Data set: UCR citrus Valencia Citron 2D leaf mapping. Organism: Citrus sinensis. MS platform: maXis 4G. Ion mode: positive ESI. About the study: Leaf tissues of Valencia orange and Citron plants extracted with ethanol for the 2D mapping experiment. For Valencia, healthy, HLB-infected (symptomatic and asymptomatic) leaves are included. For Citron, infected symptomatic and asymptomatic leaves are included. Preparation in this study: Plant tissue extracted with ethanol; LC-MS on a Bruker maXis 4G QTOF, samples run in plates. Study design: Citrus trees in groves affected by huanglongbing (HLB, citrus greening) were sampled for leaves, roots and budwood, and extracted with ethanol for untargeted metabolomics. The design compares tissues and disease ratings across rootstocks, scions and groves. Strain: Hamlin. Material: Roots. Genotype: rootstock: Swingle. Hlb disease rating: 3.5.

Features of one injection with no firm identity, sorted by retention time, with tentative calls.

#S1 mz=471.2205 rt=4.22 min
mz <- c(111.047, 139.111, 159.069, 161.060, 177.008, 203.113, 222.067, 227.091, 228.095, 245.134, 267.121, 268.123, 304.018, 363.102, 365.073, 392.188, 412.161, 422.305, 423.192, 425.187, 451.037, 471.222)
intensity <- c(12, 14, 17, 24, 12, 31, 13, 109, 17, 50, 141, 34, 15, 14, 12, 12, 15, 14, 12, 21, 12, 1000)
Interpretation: Best ion formula, uncertain: C21H36NaO10+. A better scan would help confirm this.
Assigned peaks: 139.111 C9H15O+; 161.060 C10H9O2+; 471.222 C21H36NaO10+ precursor

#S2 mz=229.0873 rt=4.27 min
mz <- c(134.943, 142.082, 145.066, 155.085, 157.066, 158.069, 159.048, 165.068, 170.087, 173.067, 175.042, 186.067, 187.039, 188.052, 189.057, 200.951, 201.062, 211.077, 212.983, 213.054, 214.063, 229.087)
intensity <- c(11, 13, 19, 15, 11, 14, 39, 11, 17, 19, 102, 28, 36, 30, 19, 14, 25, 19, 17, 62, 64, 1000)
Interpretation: Best ion formula, uncertain: C14H13O3+.

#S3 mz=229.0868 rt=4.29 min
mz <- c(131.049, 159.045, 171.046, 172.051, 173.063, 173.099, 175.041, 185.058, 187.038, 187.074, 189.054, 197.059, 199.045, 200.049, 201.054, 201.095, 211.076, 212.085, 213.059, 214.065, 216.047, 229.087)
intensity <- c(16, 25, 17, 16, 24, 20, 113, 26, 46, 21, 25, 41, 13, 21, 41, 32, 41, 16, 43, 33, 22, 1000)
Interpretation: Composition C14H13O3+; not identified further. A better scan would help confirm this.

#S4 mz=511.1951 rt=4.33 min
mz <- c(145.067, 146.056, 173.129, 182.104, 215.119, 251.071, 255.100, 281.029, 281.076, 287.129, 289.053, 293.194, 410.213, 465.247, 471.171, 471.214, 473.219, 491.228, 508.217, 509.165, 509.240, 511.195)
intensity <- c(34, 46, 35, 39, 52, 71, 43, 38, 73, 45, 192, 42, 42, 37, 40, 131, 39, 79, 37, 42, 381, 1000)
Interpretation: Best ion formula, uncertain: C26H32NaO9+. A better scan would help confirm this.

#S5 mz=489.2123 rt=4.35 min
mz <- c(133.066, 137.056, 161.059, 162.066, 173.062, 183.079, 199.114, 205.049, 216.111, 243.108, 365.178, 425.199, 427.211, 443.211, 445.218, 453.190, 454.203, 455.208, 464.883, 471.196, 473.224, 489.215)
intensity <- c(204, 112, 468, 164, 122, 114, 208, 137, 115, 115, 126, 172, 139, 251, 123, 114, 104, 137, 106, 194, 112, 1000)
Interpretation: Best ion formula, uncertain: C26H33O9+.

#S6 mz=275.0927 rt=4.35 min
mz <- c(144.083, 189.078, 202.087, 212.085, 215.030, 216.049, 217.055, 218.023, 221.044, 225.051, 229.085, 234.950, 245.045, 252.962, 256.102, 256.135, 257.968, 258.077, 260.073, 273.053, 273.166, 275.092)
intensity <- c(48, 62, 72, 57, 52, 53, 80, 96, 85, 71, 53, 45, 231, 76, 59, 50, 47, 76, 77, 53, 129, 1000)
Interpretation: Composition C15H15O5+; not identified further. A better scan would help confirm this.

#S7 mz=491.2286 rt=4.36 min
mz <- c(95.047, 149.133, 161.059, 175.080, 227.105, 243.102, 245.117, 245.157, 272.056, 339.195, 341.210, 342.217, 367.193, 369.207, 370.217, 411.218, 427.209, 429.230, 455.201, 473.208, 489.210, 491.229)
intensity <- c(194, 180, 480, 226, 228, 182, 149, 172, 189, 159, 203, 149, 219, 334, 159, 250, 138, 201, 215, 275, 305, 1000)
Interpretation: Best ion formula, uncertain: C26H35O9+.
Possible structures for C26H34O9 [M+H]+ (probability): Deacetylnomilinic acid, CC(C)(O)C1CC(=O)C2(C)C(CCC3(C)C(c4ccoc4)OC(=O)C4OC432)C1(C)C(O)CC(=O)O 10%; other 90%
Assigned peaks: 149.133 C11H17+; 161.059 C10H9O2+; 227.105 C15H15O2+; 243.102 C15H15O3+; 245.117 C15H17O3+; 339.195 C22H27O3+ (C4H8O6 lost); 341.210 C22H29O3+ (C4H6O6 lost); 369.207 C23H29O4+ (C3H6O5 lost); 411.218 C25H31O5+ (CH4O4 lost); 427.209 C25H31O6+ (CH2O2 + H2O lost); 429.230 C25H33O6+ (CH2O3 lost); 491.229 C26H35O9+ precursor

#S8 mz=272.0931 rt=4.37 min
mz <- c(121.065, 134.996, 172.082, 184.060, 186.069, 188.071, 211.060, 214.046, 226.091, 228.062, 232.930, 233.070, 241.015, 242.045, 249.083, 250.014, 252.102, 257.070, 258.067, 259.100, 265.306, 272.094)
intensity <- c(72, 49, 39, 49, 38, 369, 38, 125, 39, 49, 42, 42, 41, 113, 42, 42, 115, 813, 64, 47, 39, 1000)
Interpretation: Best ion formula, uncertain: C15H14NO4+.
Assigned peaks: 121.065 C8H9O+ (C7H5NO3 lost); 184.060 C8H10NO4+ (C7H4 lost); 188.071 C11H10NO2+ (C4H4O2 lost); 242.045 C13H8NO4+ (C2H6 lost); 272.094 C15H14NO4+ precursor

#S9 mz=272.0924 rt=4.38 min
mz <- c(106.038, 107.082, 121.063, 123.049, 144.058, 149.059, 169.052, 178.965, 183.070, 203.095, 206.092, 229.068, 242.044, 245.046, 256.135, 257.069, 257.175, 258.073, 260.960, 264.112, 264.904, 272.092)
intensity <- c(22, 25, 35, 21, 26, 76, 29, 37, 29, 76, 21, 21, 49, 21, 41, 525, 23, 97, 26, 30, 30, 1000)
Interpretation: Likely formula C15H13NO4 ([M+H]+, ion C15H14NO4+). A better scan would help confirm this.
Assigned peaks: 149.059 C9H9O2+ (C6H5NO2 lost); 242.044 C13H8NO4+ (C2H6 lost); 272.092 C15H14NO4+ precursor

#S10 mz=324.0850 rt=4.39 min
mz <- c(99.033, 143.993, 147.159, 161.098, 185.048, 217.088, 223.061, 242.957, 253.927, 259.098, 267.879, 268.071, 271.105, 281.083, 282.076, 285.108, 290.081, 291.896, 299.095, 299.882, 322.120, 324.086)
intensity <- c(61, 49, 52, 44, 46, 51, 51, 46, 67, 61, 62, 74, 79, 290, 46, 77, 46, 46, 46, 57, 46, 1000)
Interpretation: Composition C16H15NNaO5+; not identified further. Another ion of the same compound would help confirm this.

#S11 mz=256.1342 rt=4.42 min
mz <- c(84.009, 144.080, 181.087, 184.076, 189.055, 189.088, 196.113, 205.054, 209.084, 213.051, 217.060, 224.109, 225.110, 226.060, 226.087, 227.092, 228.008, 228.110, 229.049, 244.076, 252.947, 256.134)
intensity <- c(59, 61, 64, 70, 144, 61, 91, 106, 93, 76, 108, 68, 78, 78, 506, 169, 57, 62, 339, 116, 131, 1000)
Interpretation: Best ion formula, uncertain: C16H18NO2+.

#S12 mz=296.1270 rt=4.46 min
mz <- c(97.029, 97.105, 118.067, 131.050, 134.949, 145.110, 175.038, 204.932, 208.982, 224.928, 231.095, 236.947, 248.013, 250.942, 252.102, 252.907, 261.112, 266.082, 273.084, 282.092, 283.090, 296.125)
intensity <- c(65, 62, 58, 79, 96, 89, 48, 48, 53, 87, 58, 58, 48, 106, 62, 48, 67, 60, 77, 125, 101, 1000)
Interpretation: Best ion formula, uncertain: C16H19NNaO3+. Another ion of the same compound would help confirm this.

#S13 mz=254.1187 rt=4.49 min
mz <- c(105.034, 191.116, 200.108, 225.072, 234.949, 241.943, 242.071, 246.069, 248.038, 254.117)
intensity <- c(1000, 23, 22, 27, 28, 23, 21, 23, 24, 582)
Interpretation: Best ion formula, uncertain: C16H16NO2+. A better scan would help confirm this.
Assigned peaks: 105.034 C7H5O+ (C9H11NO lost); 254.117 C16H16NO2+ precursor

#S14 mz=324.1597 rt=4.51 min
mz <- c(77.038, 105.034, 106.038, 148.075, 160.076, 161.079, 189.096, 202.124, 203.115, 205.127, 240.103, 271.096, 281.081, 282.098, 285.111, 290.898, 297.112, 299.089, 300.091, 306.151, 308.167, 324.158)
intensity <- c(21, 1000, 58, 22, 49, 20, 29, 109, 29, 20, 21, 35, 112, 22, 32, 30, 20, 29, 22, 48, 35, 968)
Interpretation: Best ion formula, uncertain: C20H22NO3+.
Assigned peaks: 105.034 C7H5O+; 160.076 C10H10NO+ (C10H12O2 lost); 202.124 C13H16NO+ (C7H6O2 lost); 306.151 C20H20NO2+ (H2O lost); 324.158 C20H22NO3+ precursor

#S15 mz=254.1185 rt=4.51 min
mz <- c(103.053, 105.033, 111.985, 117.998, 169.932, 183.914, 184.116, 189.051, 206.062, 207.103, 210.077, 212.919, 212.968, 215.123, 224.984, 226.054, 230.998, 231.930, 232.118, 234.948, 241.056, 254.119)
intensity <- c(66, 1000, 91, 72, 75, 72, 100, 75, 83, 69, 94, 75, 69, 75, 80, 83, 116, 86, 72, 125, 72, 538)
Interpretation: Best ion formula, uncertain: C16H16NO2+. A better scan would help confirm this.
Assigned peaks: 103.053 C8H7+ (C8H9NO2 lost); 105.033 C7H5O+ (C9H11NO lost); 254.119 C16H16NO2+ precursor

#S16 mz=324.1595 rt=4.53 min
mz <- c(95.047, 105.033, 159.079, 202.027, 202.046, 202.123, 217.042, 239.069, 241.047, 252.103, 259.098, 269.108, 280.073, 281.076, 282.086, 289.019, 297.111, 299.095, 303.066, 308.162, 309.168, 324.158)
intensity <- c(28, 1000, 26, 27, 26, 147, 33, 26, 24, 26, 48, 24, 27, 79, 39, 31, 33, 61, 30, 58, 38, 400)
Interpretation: Likely formula C20H21NO3 ([M+H]+, ion C20H22NO3+).
Assigned peaks: 105.033 C7H5O+; 202.123 C13H16NO+ (C7H6O2 lost); 324.158 C20H22NO3+ precursor

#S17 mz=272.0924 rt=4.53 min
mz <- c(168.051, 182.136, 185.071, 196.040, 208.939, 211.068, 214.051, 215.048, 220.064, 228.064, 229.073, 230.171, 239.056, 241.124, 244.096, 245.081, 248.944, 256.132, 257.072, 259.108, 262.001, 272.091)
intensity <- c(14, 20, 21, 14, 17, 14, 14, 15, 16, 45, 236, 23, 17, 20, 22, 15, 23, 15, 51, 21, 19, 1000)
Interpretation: Best ion formula, uncertain: C15H14NO4+.
Possible structures for C15H13NO4 [M+H]+ (probability): Pummeline, COc1cc(O)c2c(=O)c3ccc(O)cc3n(C)c2c1 5%; 4-hydroxy-2,7-dimethoxy-10H-acridin-9-one, COc1ccc2[nH]c3c(O)cc(OC)cc3c(=O)c2c1 4%; 7-amino-1,3-dimethoxyxanthen-9-one, COc1cc(OC)c2c(=O)c3cc(N)ccc3oc2c1 4%; other 87%
Assigned peaks: 214.051 C12H8NO3+ (C3H6O lost); 228.064 C13H10NO3+ (C2H4O lost); 244.096 C14H14NO3+ (CO lost); 245.081 C14H13O4+ (HCN lost); 272.091 C15H14NO4+ precursor

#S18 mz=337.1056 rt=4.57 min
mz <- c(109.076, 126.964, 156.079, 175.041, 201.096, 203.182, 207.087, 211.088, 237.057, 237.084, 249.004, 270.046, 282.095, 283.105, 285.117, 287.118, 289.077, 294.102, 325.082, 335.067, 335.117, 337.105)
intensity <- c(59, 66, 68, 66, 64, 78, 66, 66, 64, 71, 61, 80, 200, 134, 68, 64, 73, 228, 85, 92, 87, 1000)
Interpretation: Best ion formula, uncertain: C18H18NaO5+. Another ion of the same compound would help confirm this.

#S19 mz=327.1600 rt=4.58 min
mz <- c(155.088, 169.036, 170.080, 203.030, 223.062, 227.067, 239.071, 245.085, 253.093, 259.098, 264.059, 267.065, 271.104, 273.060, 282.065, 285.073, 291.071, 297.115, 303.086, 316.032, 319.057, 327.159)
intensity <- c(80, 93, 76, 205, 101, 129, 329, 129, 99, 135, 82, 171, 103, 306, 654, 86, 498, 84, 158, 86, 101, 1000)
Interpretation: Composition C20H23O4+; not identified further. A better scan would help confirm this. Much of the strong signal is not assigned to this ion.

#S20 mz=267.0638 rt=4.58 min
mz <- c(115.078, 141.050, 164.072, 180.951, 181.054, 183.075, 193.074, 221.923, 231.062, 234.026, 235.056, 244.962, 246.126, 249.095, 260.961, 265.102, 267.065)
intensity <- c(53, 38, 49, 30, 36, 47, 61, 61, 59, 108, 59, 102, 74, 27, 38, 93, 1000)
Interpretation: Best ion formula, uncertain: C14H12NaO4+. Another ion of the same compound would help confirm this.

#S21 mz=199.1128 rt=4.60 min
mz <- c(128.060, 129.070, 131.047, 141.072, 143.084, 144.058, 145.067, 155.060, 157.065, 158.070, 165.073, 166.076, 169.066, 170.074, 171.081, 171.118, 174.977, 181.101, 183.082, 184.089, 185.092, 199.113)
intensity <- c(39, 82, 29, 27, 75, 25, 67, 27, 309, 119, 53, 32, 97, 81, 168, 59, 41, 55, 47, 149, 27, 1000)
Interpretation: Composition C14H15O+; not identified further. A better scan would help confirm this.
Assigned peaks: 129.070 C10H9+ (C4H6O lost); 157.065 C11H9O+ (C3H6 lost); 169.066 C12H9O+ (C2H6 lost); 171.081 C12H11O+ (C2H4 lost); 181.101 C14H13+ (H2O lost); 199.113 C14H15O+ precursor

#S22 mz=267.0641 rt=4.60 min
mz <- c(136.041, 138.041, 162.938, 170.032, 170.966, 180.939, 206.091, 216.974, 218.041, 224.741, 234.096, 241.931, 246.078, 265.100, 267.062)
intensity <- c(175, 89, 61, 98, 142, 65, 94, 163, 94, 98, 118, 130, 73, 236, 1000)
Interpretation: Best ion formula, uncertain: C14H12NaO4+. Another ion of the same compound would help confirm this.
